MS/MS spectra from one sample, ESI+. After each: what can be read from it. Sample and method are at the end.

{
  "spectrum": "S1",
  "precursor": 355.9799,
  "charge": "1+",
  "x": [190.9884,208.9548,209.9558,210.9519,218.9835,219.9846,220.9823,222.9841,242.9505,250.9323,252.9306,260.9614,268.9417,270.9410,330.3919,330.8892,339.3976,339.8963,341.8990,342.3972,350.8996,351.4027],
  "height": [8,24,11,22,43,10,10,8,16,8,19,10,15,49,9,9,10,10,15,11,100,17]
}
Reads as inorganic or metal-containing ion. Confidence 0.80. RT 0.6 min.

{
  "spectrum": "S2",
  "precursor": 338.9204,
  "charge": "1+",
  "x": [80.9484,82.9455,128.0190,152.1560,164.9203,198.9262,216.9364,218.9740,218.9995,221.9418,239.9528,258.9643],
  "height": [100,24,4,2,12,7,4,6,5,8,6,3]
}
Reads as inorganic or metal-containing ion. Confidence 0.80. RT 0.6 min.

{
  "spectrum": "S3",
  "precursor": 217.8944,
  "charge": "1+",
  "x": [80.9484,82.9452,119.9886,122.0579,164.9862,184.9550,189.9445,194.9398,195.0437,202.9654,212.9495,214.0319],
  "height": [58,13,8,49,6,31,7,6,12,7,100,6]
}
Reads as inorganic or metal-containing ion. Confidence 0.80. RT 0.6 min.

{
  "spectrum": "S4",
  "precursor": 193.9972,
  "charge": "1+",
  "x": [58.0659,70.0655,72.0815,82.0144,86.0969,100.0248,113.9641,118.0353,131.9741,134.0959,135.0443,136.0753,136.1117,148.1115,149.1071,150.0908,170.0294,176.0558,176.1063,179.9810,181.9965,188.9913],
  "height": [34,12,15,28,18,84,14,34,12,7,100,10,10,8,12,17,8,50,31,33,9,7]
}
Formula: undetermined. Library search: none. RT 0.8 min.

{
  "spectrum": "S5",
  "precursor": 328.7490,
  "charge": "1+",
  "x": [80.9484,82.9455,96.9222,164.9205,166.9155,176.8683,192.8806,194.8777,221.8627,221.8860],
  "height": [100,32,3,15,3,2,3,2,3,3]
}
Reads as inorganic or metal-containing ion. Confidence 0.80. RT 0.7 min.

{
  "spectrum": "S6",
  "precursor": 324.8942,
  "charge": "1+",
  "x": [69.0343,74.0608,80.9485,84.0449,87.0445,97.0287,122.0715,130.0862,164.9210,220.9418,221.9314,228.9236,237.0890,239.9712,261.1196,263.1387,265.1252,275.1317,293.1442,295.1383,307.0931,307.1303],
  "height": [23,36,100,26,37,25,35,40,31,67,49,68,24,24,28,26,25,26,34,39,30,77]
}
Small ions: 122.0715 C6H8N3+, 97.0287 C5H5O2+, 87.0445 C4H7O2+, 84.0449 C4H6NO+. Formula: undetermined. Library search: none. RT 0.8 min.

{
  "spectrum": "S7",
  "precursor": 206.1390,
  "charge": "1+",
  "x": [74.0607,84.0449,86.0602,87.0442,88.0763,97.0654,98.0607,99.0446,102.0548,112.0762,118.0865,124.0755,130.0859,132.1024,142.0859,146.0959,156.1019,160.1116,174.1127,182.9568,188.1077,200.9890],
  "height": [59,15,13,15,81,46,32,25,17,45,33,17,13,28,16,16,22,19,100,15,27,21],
  "label": ["C3H8NO+","C4H6NO+","C4H8NO+","C4H7O2+","C4H10NO+","C6H9O+","C5H8NO+","C5H7O2+","C4H8NO2+","C6H10NO+","C5H12NO2+","C7H10NO+","C6H12NO2+","C6H14NO2+","C7H12NO2+","","C8H14NO2+","","C8H16NO3+","","",""]
}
C9H20NO4+; most likely C9H19NO4 as [M+H]+. No structure assigned. Confidence 0.85. RT 0.9 min.

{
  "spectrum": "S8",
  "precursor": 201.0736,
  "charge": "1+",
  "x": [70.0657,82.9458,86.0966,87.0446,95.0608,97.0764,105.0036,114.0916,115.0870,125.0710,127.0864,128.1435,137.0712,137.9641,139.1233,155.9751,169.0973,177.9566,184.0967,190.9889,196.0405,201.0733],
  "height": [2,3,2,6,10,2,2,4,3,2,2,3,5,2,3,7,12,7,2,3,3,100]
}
Reads as inorganic or metal-containing ion. A better scan would help confirm this. Confidence 0.78. RT 0.8 min.

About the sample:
Source given for the study: environmental samples
Mass spectrometer: Q Exactive
Material: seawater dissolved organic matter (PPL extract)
Setting: shipboard incubation experiment
Method: LC-MS/MS positive mode, Q Exactive
Data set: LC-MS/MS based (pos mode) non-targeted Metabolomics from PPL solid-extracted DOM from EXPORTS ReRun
Keywords: dom, EXPORTS, Marine Metabolomics
